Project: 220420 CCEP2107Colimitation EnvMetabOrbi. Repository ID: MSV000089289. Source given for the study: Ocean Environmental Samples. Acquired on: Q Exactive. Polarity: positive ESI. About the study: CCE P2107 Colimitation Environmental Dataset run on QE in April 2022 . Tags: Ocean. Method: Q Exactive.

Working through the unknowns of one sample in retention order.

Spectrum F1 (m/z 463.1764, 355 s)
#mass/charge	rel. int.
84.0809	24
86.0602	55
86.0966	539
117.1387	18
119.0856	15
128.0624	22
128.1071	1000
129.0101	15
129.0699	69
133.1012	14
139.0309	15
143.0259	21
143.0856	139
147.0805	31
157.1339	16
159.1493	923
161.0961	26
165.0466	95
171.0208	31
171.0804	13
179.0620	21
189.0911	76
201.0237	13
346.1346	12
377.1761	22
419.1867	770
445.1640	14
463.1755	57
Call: Tentative composition C21H33Cl2N2O5+.
Peak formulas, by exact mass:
86.0602 C4H8NO+
86.0966 C5H12N+
128.1071 C7H14NO+
129.0699 C10H9+
143.0856 C11H11+
159.1493 C8H19N2O+
165.0466 C10H10Cl+
189.0911 C12H13O2+
419.1867 C20H33Cl2N2O3+ loss of CO2
463.1755 precursor

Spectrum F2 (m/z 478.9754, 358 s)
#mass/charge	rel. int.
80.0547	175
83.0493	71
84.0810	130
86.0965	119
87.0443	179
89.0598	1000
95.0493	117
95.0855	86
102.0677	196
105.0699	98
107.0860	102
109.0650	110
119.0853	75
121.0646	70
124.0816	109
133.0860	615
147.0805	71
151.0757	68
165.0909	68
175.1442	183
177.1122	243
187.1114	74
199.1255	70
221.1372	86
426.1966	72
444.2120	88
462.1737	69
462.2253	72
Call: Fragments with one fitting formula: 151.0757 C9H11O2+, 133.0860 C6H13O3+, 121.0646 C8H9O+, 119.0853 C9H11+, 109.0650 C7H9O+, 107.0860 C8H11+, 105.0699 C8H9+, 95.0855 C7H11+, 95.0493 C6H7O+, 89.0598 C4H9O2+, 87.0443 C4H7O2+, 86.0965 C5H12N+, 84.0810 C5H10N+, 83.0493 C5H7O+. Formula: undetermined. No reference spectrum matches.

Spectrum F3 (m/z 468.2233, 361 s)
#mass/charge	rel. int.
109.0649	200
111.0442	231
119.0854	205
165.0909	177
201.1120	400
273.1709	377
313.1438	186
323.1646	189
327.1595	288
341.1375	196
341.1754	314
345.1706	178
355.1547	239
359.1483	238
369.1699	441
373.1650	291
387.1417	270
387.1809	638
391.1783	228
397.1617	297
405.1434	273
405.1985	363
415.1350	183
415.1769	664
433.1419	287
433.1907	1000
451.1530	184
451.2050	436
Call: Likely formula C23H30O9 ([M+NH4]+, ion C23H34NO9+).
Peak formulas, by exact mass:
109.0649 C7H9O+
111.0442 C6H7O2+
119.0854 C9H11+
165.0909 C10H13O2+
201.1120 C10H17O4+
273.1709 C14H25O5+ loss of C9H9NO4
323.1646 C21H23O3+ loss of C2H11NO6
327.1595 C20H23O4+ loss of C3H11NO5
341.1754 C21H25O4+ loss of C2H9NO5
345.1706 C20H25O5+ loss of C3H9NO4
355.1547 C21H23O5+ loss of C2H11NO4
369.1699 C22H25O5+ loss of CH9NO4
373.1650 C21H25O6+ loss of C2H9NO3
387.1809 C22H27O6+ loss of CH7NO3

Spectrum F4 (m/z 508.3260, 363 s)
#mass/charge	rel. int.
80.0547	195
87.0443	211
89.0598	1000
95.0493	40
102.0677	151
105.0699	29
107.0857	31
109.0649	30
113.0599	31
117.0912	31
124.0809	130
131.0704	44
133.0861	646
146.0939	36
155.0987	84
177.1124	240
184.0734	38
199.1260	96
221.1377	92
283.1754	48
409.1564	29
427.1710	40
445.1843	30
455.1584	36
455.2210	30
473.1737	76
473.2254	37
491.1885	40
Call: Tentative composition C28H46NO7+. A better scan would help confirm this.
Peak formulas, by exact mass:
87.0443 C4H7O2+
131.0704 C6H11O3+
283.1754 C12H27O7+

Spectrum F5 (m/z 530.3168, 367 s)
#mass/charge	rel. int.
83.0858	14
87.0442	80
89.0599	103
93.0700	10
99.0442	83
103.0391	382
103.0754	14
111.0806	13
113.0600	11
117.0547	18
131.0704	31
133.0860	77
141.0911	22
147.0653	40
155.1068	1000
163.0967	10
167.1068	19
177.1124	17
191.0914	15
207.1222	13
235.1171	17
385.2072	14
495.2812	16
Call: Likely formula C23H44O12 ([M+NH4]+, ion C23H48NO12+).
Peak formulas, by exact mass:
87.0442 C4H7O2+
89.0599 C4H9O2+
99.0442 C5H7O2+
103.0391 C4H7O3+
133.0860 C6H13O3+
155.1068 C9H15O2+

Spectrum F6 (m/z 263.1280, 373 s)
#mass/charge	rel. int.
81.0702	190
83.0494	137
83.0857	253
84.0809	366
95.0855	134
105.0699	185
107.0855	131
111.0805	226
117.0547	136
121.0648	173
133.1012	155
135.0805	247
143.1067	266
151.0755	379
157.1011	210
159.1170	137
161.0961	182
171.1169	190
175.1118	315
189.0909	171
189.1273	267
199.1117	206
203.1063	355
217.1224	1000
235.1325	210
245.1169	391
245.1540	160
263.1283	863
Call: Mass differences fit H2O to 245.1169, CH2O2 to 217.1224, C2H4O2 to 203.1063, C2H2O3 to 189.1273. Fragments with one fitting formula: 171.1169 C13H15+, 159.1170 C12H15+, 157.1011 C12H13+, 151.0755 C9H11O2+, 143.1067 C8H15O2+, 135.0805 C9H11O+, 133.1012 C10H13+, 121.0648 C8H9O+, 117.0547 C5H9O3+, 111.0805 C7H11O+, 107.0855 C8H11+, 105.0699 C8H9+, 95.0855 C7H11+, 84.0809 C5H10N+, 83.0857 C6H11+, 83.0494 C5H7O+, 81.0702 C6H9+. Formula: undetermined. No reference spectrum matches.

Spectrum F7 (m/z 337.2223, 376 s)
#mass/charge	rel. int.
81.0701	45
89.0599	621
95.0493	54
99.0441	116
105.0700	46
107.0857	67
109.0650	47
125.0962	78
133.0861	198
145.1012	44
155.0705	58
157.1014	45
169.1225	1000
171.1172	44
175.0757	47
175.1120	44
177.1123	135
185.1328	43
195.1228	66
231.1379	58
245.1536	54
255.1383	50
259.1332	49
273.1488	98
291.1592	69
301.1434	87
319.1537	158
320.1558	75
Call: Likely formula C16H32O7 ([M+H]+, ion C16H33O7+).
Peak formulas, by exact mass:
81.0701 C6H9+
89.0599 C4H9O2+
95.0493 C6H7O+
99.0441 C5H7O2+
105.0700 C8H9+
107.0857 C8H11+
109.0650 C7H9O+
125.0962 C8H13O+
133.0861 C6H13O3+
145.1012 C11H13+ loss of C5H20O7
155.0705 C8H11O3+ loss of C8H22O4
157.1014 C12H13+ loss of C4H20O7
169.1225 C10H17O2+ loss of C6H16O5
171.1172 C13H15+ loss of C3H18O7
175.0757 C11H11O2+ loss of C5H22O5
175.1120 C12H15O+ loss of C4H18O6
177.1123 C8H17O4+ loss of C8H16O3
185.1328 C14H17+ loss of C2H16O7
195.1228 C8H19O5+ loss of C8H14O2

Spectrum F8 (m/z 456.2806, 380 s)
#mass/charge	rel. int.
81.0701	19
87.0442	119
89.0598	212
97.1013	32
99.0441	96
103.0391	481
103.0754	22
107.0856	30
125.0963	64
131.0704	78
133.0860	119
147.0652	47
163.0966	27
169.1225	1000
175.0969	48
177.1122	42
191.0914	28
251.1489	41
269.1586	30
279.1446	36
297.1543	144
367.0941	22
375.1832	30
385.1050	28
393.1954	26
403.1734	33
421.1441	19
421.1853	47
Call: Likely formula C20H38O10 ([M+NH4]+, ion C20H42NO10+).
Peak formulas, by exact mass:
87.0442 C4H7O2+
89.0598 C4H9O2+
99.0441 C5H7O2+
103.0391 C4H7O3+
125.0963 C8H13O+
131.0704 C6H11O3+
133.0860 C6H13O3+
147.0652 C6H11O4+
169.1225 C10H17O2+
175.0969 C8H15O4+
177.1122 C8H17O4+
251.1489 C11H23O6+
297.1543 C12H25O8+ loss of C8H17NO2

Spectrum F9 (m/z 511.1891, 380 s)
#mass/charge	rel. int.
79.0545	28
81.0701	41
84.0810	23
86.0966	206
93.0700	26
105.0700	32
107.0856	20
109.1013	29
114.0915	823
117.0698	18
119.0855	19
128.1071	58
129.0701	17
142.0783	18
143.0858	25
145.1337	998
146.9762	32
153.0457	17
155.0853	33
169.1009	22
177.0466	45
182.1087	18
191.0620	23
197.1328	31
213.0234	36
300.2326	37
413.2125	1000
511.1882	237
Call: Mass differences fit H3PO4 to 413.2125. Fragments with one fitting formula: 145.1337 C7H17N2O+, 128.1071 C7H14NO+, 114.0915 C6H12NO+, 86.0966 C5H12N+. Formula: undetermined. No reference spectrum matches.

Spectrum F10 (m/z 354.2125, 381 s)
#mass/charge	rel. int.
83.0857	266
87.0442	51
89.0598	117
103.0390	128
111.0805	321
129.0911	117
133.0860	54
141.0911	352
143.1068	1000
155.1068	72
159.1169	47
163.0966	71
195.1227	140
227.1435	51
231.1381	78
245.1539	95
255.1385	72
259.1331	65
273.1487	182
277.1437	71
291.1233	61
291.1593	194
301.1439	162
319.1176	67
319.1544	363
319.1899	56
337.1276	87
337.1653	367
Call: Likely formula C15H28O8 ([M+NH4]+, ion C15H32NO8+). A better scan would help confirm this.
Peak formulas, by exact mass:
83.0857 C6H11+
87.0442 C4H7O2+
89.0598 C4H9O2+
103.0390 C4H7O3+
111.0805 C7H11O+
129.0911 C7H13O2+
133.0860 C6H13O3+
141.0911 C8H13O2+
143.1068 C8H15O2+
155.1068 C9H15O2+ loss of C6H17NO6
159.1169 C12H15+ loss of C3H17NO8
163.0966 C7H15O4+ loss of C8H17NO4
195.1227 C8H19O5+ loss of C7H13NO3

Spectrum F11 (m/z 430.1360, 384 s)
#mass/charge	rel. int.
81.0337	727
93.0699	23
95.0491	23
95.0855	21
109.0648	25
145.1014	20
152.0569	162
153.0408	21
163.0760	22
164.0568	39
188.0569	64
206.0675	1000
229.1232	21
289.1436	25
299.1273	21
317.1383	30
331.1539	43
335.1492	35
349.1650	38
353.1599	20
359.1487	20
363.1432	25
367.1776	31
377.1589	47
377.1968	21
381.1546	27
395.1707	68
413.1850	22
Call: Tentative formulas, best first: C19H28NO6S2+ (score 0.53, explains 79%). The first would be C19H27NO6S2 as [M+H]+. Assuming C19H28NO6S2+: fragments: 331.1539 C19H23O5+, 206.0675 C8H16NOS2+, 188.0569 C8H14NS2+, 152.0569 C5H14NS2+, 81.0337 C5H5O+. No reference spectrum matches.

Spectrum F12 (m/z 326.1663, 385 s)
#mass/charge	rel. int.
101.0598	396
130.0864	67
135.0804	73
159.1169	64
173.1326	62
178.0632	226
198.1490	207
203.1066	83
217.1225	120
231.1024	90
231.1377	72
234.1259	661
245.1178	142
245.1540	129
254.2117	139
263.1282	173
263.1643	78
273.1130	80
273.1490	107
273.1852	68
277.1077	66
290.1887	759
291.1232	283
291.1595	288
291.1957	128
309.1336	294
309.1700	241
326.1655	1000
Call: Mass differences fit HCl to 290.1887. Fragments with one fitting formula: 173.1326 C13H17+, 159.1169 C12H15+, 101.0598 C5H9O2+. Formula: undetermined. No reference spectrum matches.

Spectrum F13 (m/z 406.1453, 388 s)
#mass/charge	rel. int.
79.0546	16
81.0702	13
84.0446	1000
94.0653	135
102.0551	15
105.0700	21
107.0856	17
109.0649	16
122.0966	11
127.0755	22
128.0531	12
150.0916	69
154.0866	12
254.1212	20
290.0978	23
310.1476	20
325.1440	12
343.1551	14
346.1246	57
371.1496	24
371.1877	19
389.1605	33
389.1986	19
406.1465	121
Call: Fragments with one fitting formula: 150.0916 C9H12NO+, 94.0653 C6H8N+, 84.0446 C4H6NO+. Tentative formulas, best first: C24H21FNO4+ (score 0.22, explains 75%). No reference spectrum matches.

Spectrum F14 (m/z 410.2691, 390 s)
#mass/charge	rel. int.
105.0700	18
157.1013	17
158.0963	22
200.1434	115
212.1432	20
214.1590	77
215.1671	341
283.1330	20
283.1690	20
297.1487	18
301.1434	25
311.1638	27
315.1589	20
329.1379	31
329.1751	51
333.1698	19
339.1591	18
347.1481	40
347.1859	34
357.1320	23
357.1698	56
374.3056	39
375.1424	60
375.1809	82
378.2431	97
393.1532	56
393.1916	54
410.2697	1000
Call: [M+H]+ of C26H35NO3; a weak lead is COC(=O)C=C1CCC2C3CC=C4C=C(N5CCCC5)CCC4(C)C3C(=O)CC12C or something close to it.
Peak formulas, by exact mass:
105.0700 C8H9+
157.1013 C12H13+
158.0963 C11H12N+
200.1434 C14H18N+
212.1432 C15H18N+ loss of C11H18O3
214.1590 C15H20N+ loss of C11H16O3
215.1671 C15H21N+•
283.1330 C18H19O3+ loss of C8H17N
283.1690 C19H23O2+ loss of C7H13NO
297.1487 C19H21O3+ loss of C7H15N
311.1638 C20H23O3+ loss of C6H13N
378.2431 C25H32NO2+ loss of CH4O
410.2697 precursor
Ranked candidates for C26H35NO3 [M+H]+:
COC(=O)C=C1CCC2C3CC=C4C=C(N5CCCC5)CCC4(C)C3C(=O)CC12C 16%
other 84%

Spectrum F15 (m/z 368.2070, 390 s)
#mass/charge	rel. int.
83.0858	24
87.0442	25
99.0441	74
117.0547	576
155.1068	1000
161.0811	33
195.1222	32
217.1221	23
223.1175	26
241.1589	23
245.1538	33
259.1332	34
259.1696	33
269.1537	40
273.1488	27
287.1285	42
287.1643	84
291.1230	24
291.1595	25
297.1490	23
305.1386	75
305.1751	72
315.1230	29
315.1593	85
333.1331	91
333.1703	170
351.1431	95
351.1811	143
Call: Likely formula C19H26O6 ([M+NH4]+, ion C19H30NO6+).
Peak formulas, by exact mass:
99.0441 C5H7O2+
117.0547 C5H9O3+
155.1068 C9H15O2+
269.1537 C18H21O2+ loss of CH9NO4
287.1285 C17H19O4+ loss of C2H11NO2
287.1643 C18H23O3+ loss of CH7NO3
305.1386 C17H21O5+ loss of C2H9NO
305.1751 C18H25O4+ loss of CH5NO2
315.1593 C19H23O4+ loss of 2 H2O + NH3
333.1703 C19H25O5+ loss of H2O + NH3
351.1811 C19H27O6+ loss of NH3

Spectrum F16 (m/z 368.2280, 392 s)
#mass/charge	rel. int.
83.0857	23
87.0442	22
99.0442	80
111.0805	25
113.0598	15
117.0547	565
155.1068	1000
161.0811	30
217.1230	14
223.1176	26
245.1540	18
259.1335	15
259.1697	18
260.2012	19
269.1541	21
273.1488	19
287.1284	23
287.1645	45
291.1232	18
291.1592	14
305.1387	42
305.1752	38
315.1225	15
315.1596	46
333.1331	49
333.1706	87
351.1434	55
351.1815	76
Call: Likely formula C16H30O8 ([M+NH4]+, ion C16H34NO8+).
Peak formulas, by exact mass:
99.0442 C5H7O2+
117.0547 C5H9O3+
155.1068 C9H15O2+

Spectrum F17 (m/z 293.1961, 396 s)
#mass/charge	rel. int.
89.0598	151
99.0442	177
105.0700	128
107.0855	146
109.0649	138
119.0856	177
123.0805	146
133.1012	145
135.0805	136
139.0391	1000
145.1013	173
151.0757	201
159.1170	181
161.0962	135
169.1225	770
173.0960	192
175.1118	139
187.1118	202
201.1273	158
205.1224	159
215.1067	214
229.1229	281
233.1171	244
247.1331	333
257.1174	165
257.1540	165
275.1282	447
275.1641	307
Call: Tentative composition C14H29O6+.
Peak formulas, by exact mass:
89.0598 C4H9O2+
99.0442 C5H7O2+ loss of C9H22O4
105.0700 C8H9+ loss of C6H20O6
107.0855 C8H11+ loss of C6H18O6
109.0649 C7H9O+ loss of C7H20O5
119.0856 C9H11+ loss of C5H18O6
123.0805 C8H11O+ loss of C6H18O5
133.1012 C10H13+ loss of C4H16O6
135.0805 C9H11O+ loss of C5H18O5
139.0391 C7H7O3+ loss of C7H22O3
145.1013 C11H13+ loss of C3H16O6
151.0757 C9H11O2+ loss of C5H18O4
159.1170 C12H15+ loss of C2H14O6
161.0962 C11H13O+ loss of C3H16O5
175.1118 C12H15O+ loss of C2H14O5
205.1224 C13H17O2+ loss of CH12O4

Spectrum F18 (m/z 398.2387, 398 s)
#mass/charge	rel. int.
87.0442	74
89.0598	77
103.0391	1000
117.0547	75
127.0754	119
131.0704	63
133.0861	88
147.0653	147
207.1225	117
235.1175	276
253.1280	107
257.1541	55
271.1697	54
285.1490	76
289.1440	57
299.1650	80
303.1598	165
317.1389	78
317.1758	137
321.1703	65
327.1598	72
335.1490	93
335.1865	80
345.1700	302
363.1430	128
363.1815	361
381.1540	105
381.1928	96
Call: Tentative composition C17H36NO9+.
Peak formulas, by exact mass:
87.0442 C4H7O2+
89.0598 C4H9O2+
103.0391 C4H7O3+
117.0547 C5H9O3+
127.0754 C7H11O2+
131.0704 C6H11O3+
133.0861 C6H13O3+
147.0653 C6H11O4+
207.1225 C9H19O5+ loss of C8H17NO4
235.1175 C10H19O6+ loss of C7H17NO3
253.1280 C10H21O7+ loss of C7H15NO2

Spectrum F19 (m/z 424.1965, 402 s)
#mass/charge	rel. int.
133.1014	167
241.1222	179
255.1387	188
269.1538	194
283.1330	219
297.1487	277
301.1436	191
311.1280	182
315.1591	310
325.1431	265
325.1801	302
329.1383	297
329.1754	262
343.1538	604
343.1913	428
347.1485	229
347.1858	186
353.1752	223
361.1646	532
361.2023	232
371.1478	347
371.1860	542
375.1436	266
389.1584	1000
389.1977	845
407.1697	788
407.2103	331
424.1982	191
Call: Likely formula C21H26O8 ([M+NH4]+, ion C21H30NO8+).
Peak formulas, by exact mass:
133.1014 C10H13+
241.1222 C16H17O2+ loss of C5H13NO6
255.1387 C17H19O2+ loss of C4H11NO6
269.1538 C18H21O2+ loss of C3H9NO6
283.1330 C18H19O3+ loss of C3H11NO5
297.1487 C19H21O3+ loss of C2H9NO5
301.1436 C18H21O4+ loss of C3H9NO4
311.1280 C19H19O4+ loss of C2H11NO4
315.1591 C19H23O4+ loss of C2H7NO4
325.1431 C20H21O4+ loss of CH9NO4
329.1383 C19H21O5+ loss of C2H9NO3
329.1754 C20H25O4+ loss of CH5NO4
343.1538 C20H23O5+ loss of CH7NO3
347.1485 C19H23O6+ loss of C2H7NO2
347.1858 C20H27O5+ loss of CH3NO3
361.1646 C20H25O6+ loss of CH5NO2
375.1436 C20H23O7+ loss of CH7NO
407.1697 C21H27O8+ loss of NH3
424.1982 precursor
